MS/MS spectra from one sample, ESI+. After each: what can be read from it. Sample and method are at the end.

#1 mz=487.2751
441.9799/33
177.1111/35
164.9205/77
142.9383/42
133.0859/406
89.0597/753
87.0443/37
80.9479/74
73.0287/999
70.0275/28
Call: Best ion formula, uncertain: C21H43O12+. Estimated probability 0.54. Eluted at 0.7 min.
Fragment ions: 89.0597 C4H9O2+; 73.0287 C3H5O2+
Possible structures for C21H42O12 [M+H]+ (probability): O=COCCOCCOCCOCCOCCOCCOCCOCCOCCOCCO (in silico), p=14%; other, p=86%

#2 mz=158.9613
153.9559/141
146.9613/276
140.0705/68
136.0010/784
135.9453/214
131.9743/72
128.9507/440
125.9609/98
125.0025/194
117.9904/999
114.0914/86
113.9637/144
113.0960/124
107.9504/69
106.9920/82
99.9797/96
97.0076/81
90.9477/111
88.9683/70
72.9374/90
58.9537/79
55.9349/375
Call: Reads as inorganic or metal-containing ion. Estimated probability 0.80. Eluted at 0.7 min.

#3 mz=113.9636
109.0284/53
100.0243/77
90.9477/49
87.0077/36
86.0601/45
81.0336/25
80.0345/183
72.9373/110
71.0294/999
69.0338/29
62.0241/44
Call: Likely iron adduct ion: FeC2H4NO+. A better scan would help confirm this. Estimated probability 0.95. Eluted at 0.7 min.

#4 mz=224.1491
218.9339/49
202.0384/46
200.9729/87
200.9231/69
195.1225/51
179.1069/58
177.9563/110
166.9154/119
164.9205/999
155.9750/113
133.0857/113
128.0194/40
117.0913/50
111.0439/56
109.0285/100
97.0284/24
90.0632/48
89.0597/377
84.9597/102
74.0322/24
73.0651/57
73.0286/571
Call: The ion is C9H22NO5+. A better scan would help confirm this. Some main peaks are unassigned, so the spectrum may be mixed. Eluted at 0.7 min.

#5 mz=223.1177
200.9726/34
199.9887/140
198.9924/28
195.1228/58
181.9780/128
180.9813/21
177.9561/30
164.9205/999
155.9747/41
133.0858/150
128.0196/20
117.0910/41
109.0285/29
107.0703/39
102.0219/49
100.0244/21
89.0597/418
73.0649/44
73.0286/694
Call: The ion is C9H19O6+. Some main peaks are unassigned, so the spectrum may be mixed. Eluted at 0.7 min.

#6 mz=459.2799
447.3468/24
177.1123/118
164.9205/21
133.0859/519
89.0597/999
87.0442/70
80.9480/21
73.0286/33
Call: [M+H]+ of C20H42O11; best candidate, uncertain: decaethylene glycol, OCCOCCOCCOCCOCCOCCOCCOCCOCCOCCO. Class: Organooxygen compounds. Estimated probability 0.67. Eluted at 0.8 min.
Fragment ions: 89.0597 C4H9O2+; 87.0442 C4H7O2+
Possible structures for C20H42O11 [M+H]+ (probability): decaethylene glycol, OCCOCCOCCOCCOCCOCCOCCOCCOCCOCCO, p=67%; other, p=33%

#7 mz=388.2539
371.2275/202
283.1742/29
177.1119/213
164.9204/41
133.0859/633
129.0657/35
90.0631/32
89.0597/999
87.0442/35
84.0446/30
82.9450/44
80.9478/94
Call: [M+NH4]+ of C16H34O9, probably Octaethylene glycol, OCCOCCOCCOCCOCCOCCOCCOCCO. Class: Organooxygen compounds. Estimated probability 0.89. Eluted at 0.8 min.
Fragment ions: 371.2275 C16H35O9+; 89.0597 C4H9O2+ (*CCOCCO)
Possible structures for C16H34O9 [M+NH4]+ (probability): Octaethylene glycol, OCCOCCOCCOCCOCCOCCOCCOCCO, p=89%; other, p=11%

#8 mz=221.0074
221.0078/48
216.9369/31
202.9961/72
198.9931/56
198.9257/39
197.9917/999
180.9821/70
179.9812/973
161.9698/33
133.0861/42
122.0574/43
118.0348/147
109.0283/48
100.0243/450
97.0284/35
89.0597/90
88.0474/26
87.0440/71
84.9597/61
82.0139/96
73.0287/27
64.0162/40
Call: No confident formula. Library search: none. Eluted at 0.8 min.

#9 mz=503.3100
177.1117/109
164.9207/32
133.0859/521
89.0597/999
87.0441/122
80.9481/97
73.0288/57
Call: Small ions: 89.0597 C4H9O2+, 87.0441 C4H7O2+, 73.0288 C3H5O2+. Possible markers: 89.0597 (polyethylene glycol unit). No confident formula. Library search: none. Eluted at 0.9 min.

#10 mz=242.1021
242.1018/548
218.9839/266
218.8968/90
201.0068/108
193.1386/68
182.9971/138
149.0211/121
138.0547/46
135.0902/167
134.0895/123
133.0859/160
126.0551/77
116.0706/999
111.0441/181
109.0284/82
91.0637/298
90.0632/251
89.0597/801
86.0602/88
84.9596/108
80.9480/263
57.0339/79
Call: Best ion formula, uncertain: C11H16NO5+. Estimated probability 0.69. Eluted at 0.9 min.
Fragment ions: 242.1018 precursor; 138.0547 C7H8NO2+; 126.0551 C6H8NO2+; 116.0706 C5H10NO2+; 111.0441 C6H7O2+; 109.0284 C6H5O2+; 89.0597 C4H9O2+; 86.0602 C4H8NO+; 57.0339 C3H5O+

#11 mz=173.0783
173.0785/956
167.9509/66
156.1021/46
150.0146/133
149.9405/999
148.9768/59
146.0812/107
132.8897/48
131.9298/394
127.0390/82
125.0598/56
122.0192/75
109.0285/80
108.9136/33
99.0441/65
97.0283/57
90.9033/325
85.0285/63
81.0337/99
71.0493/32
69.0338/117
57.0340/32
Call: Best ion formula, uncertain: C6H14NaO4+. Some main peaks are unassigned, so the spectrum may be mixed. Eluted at 0.9 min.

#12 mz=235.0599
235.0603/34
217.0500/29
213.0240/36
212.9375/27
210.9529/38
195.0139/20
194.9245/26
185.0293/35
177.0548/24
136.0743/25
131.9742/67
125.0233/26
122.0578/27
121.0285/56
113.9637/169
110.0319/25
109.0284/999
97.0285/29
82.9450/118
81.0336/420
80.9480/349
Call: [M+H]+ of C12H10O5; a weak lead is Cirsiumaldehyde, O=Cc1ccc(COCc2ccc(C=O)o2)o1 or something close to it. Estimated probability 0.67. Eluted at 0.9 min.
Fragment ions: 235.0603 precursor; 121.0285 C7H5O2+; 109.0284 C6H5O2+; 81.0336 C5H5O+
Possible structures for C12H10O5 [M+H]+ (probability): Cirsiumaldehyde, O=Cc1ccc(COCc2ccc(C=O)o2)o1, p=37%; 3-[(2-formylfuran-3-yl)methoxymethyl]furan-2-carbaldehyde, O=Cc1occc1COCc1ccoc1C=O, p=3%; other, p=60%

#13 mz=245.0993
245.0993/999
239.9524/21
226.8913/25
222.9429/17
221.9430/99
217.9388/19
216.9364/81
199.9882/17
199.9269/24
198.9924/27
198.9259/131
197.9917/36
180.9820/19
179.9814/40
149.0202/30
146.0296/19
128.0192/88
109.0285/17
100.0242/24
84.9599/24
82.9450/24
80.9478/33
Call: Best ion formula, uncertain: C9H18NaO6+. Another ion of the same compound would help confirm this. Eluted at 1.0 min.

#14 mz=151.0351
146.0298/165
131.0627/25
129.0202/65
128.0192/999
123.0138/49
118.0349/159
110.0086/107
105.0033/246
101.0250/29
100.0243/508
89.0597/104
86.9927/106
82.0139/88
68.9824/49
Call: Likely magnesium adduct ion: MgC5H7N2O2+. Estimated probability 0.79. Eluted at 1.0 min.

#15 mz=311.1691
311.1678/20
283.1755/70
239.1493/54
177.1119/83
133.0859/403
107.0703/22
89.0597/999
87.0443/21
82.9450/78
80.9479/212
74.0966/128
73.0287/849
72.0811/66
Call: [M+H]+ of C13H26O8; a weak lead is O=COCCOCCOCCOCCOCCOCCO or something close to it. Estimated probability 0.52. Eluted at 1.0 min.
Fragment ions: 311.1678 precursor; 283.1755 C12H27O7+; 239.1493 C10H23O6+; 89.0597 C4H9O2+; 73.0287 C3H5O2+
Possible structures for C13H26O8 [M+H]+ (probability): O=COCCOCCOCCOCCOCCOCCO, p=40%; other, p=60%

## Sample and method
Source given for the study: environmental samples
MS platform: Q Exactive
Preparation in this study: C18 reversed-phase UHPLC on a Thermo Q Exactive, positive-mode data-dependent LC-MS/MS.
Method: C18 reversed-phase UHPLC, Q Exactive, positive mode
Data set: EMP 500 Metabolomics
